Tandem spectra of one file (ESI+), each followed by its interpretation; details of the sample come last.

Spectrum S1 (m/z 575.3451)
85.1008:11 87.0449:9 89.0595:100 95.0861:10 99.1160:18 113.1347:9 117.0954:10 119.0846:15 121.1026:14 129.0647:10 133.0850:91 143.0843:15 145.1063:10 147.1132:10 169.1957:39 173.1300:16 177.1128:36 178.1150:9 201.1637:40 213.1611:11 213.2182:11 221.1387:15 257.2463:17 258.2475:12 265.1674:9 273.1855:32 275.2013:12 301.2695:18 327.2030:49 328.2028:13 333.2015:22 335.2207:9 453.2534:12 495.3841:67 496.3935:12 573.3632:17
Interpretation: Tentatively CCCCCCCCCCCCOCCOCCOCCOCCOCCOCCOCCOS(=O)(=O)O or a related isomer (C26H54O11S, [M+H]+). RT 3.7 min.
Assigned peaks: 327.2030 = C14H31O8+; 275.2013 = C18H27O2+; 273.1855 = C18H25O2+; 257.2463 = C16H33O2+; 221.1387 = C10H21O5+; 201.1637 = C15H21+; 177.1128 = C8H17O4+; 169.1957 = C12H25+; 143.0843 = C11H11+; 133.0850 = C6H13O3+; 119.0846 = C9H11+; 99.1160 = C7H15+; 95.0861 = C7H11+; 89.0595 = C4H9O2+; 87.0449 = C4H7O2+; 85.1008 = C6H13+
Chance of each structure for C26H54O11S [M+H]+: CCCCCCCCCCCCOCCOCCOCCOCCOCCOCCOCCOS(=O)(=O)O 65%; something else 35%

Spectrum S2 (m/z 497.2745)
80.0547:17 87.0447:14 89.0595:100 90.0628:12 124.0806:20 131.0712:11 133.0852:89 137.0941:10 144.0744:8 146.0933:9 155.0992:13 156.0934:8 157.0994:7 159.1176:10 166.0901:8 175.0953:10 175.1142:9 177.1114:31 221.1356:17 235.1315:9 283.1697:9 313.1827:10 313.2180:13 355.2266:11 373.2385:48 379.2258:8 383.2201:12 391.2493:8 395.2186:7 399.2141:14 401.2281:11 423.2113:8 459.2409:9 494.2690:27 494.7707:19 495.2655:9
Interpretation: Tentative composition C26H41O9+. RT 2.6 min.
Assigned peaks: 399.2141 = C24H31O5+; 395.2186 = C25H31O4+; 391.2493 = C23H35O5+; 383.2201 = C24H31O4+; 379.2258 = C25H31O3+; 373.2385 = C23H33O4+; 355.2266 = C23H31O3+; 235.1315 = C14H19O3+; 177.1114 = C8H17O4+; 175.0953 = C8H15O4+; 159.1176 = C12H15+; 133.0852 = C6H13O3+; 89.0595 = C4H9O2+; 87.0447 = C4H7O2+

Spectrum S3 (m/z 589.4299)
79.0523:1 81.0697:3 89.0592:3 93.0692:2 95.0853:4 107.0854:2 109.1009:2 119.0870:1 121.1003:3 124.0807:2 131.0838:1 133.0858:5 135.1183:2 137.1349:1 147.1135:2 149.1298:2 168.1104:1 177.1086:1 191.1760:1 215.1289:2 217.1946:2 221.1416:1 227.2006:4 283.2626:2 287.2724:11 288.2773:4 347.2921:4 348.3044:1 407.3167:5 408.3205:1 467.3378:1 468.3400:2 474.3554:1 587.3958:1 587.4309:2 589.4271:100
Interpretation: C30H62NaO9+; most likely C30H62O9 as [M+Na]+. No structure assigned. Another ion of the same compound would help confirm this. RT 5.3 min.
Assigned peaks: 589.4271 = C30H62NaO9+ (precursor); 283.2626 = C18H35O2+; 227.2006 = C14H27O2+; 217.1946 = C16H25+; 215.1289 = C11H19O4+; 133.0858 = C6H13O3+; 121.1003 = C9H13+; 109.1009 = C8H13+; 107.0854 = C8H11+; 95.0853 = C7H11+; 93.0692 = C7H9+; 89.0592 = C4H9O2+; 81.0697 = C6H9+

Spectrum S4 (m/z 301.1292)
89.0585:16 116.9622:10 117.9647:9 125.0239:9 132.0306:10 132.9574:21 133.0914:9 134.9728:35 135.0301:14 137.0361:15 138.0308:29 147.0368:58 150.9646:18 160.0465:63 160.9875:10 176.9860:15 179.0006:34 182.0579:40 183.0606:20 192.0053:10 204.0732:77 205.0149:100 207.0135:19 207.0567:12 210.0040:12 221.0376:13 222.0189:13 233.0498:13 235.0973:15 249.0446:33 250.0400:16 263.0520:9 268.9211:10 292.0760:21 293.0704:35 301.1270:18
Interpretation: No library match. No confident formula. Low-mass fragments fit 125.0239 C6H5O3+, 89.0585 C4H9O2+. RT 2.2 min.

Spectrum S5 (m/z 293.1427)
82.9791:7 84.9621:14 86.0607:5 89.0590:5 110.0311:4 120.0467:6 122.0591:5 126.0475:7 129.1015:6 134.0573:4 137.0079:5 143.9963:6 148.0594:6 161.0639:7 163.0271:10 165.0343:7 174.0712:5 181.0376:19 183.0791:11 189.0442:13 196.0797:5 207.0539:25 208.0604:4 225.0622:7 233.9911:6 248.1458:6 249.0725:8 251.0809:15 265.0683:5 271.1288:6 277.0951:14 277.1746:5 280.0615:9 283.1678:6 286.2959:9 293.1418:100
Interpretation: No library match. No confident formula. Low-mass fragments fit 89.0590 C4H9O2+, 86.0607 C4H8NO+. RT 2.2 min.

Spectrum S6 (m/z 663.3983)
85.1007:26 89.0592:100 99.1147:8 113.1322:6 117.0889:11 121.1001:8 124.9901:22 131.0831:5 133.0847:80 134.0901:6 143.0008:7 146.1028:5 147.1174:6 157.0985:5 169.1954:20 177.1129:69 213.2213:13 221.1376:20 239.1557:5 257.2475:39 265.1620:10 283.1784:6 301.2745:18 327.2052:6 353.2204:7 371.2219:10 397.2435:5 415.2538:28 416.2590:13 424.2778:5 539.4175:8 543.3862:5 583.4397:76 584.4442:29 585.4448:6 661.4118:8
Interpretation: C30H63O13S+; most likely C30H62O13S as [M+H]+. No structure assigned. Likely class: Organic sulfuric acids and derivatives. RT 3.7 min.
Assigned peaks: 583.4397 = C30H63O10+; 539.4175 = C28H59O9+; 415.2538 = C18H39O10+; 397.2435 = C18H37O9+; 301.2745 = C18H37O3+; 265.1620 = C16H25OS+; 257.2475 = C16H33O2+; 221.1376 = C10H21O5+; 213.2213 = C14H29O+; 177.1129 = C8H17O4+; 169.1954 = C12H25+; 147.1174 = C11H15+; 143.0008 = C2H7O5S+; 133.0847 = C6H13O3+; 124.9901 = C2H5O4S+; 121.1001 = C9H13+; 113.1322 = C8H17+; 89.0592 = C4H9O2+; 85.1007 = C6H13+
Chance of each structure for C30H62O13S [M+H]+: CCCCCCCCCCCCOCCOCCOCCOCCOCCOCCOCCOCCOCCOS(=O)(=O)O 44%; something else 56%

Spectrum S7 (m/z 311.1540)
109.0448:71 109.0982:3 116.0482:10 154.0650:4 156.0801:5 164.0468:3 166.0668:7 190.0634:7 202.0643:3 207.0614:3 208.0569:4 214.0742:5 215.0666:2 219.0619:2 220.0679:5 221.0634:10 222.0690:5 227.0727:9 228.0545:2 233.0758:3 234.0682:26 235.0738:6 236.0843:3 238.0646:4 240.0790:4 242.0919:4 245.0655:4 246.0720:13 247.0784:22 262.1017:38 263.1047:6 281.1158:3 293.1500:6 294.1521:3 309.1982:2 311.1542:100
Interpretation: Likely N-desmethyl-citalopram, CNCCCC1(c2ccc(F)cc2)OCc2cc(C#N)ccc21 (C19H19FN2O, [M+H]+). Likely class: Benzene and substituted derivatives. RT 2.9 min.
Assigned peaks: 311.1542 = C19H20FN2O+ (precursor); 262.1017 = C18H13FN+; 247.0784 = C17H10FN+•; 238.0646 = C15H9FNO+ (piece *C1(c2ccc(F)cc2)OCc2cc(C#N)ccc21); 227.0727 = C14H10FNO+•; 221.0634 = C15H8FN+•; 166.0668 = C9H9FNO+; 156.0801 = C11H10N+; 154.0650 = C11H8N+; 109.0448 = C7H6F+ fluorobenzyl
Chance of each structure for C19H19FN2O [M+H]+: N-desmethyl-citalopram, CNCCCC1(c2ccc(F)cc2)OCc2cc(C#N)ccc21 89%; something else 11%

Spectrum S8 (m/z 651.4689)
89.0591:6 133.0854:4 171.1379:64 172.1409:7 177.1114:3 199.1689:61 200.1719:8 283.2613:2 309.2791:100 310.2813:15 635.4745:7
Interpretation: C34H67O11+; most likely C34H66O11 as [M+H]+. No structure assigned. RT 5.8 min.
Assigned peaks: 309.2791 = C20H37O2+; 199.1689 = C12H23O2+; 171.1379 = C10H19O2+; 133.0854 = C6H13O3+; 89.0591 = C4H9O2+
Chance of each structure for C34H66O11 [M+H]+: CCCCCCCCCC(=O)OCCOCCOCCOCCOCCOCCOCCOCCOC(=O)CCCCCCC 19%; CCCCCCCCC=CCCCCCCCC(=O)OCCOCCOCCOCCOCCOCCOCCOCCOO (in silico) 3%; CCCCCCC(O)CC=CCCCCCCCC(=O)OCCOCCOCCOCCOCCOCCOCCOCCO (in silico) 3%; something else 75%

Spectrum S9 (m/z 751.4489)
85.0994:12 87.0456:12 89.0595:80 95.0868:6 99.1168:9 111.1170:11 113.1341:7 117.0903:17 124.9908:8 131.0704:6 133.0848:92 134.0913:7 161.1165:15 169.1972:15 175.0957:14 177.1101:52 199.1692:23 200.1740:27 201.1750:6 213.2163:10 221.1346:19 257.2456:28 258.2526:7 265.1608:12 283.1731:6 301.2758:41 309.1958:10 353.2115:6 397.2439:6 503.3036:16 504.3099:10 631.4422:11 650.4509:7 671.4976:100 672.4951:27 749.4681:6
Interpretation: Tentative composition C34H71O15S+. RT 3.7 min.
Assigned peaks: 671.4976 = C34H71O12+; 503.3036 = C22H47O12+; 397.2439 = C18H37O9+; 353.2115 = C23H29O3+; 265.1608 = C16H25OS+; 257.2456 = C16H33O2+; 221.1346 = C14H21S+; 199.1692 = C12H23O2+; 175.0957 = C8H15O4+; 161.1165 = C8H17O3+; 133.0848 = C6H13O3+; 131.0704 = C6H11O3+; 124.9908 = C2H5O4S+; 117.0903 = C6H13O2+; 111.1170 = C8H15+; 99.1168 = C7H15+; 89.0595 = C4H9O2+
Chance of each structure for C34H70O15S [M+H]+: CCCCCCCCCCCCOCCOCCOCCOCCOCCOCCOCCOCCOCCOCCOCCOS(=O)(=O)O 30%; something else 70%

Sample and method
Organism or sample type: Homo sapiens
Instrument: maXis
Study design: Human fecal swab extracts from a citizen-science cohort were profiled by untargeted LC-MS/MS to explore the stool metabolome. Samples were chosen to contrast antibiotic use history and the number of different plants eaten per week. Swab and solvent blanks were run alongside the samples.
Material: feces (swab extract)
Extract: 90% ethanol
Study: AMG 500 09202016
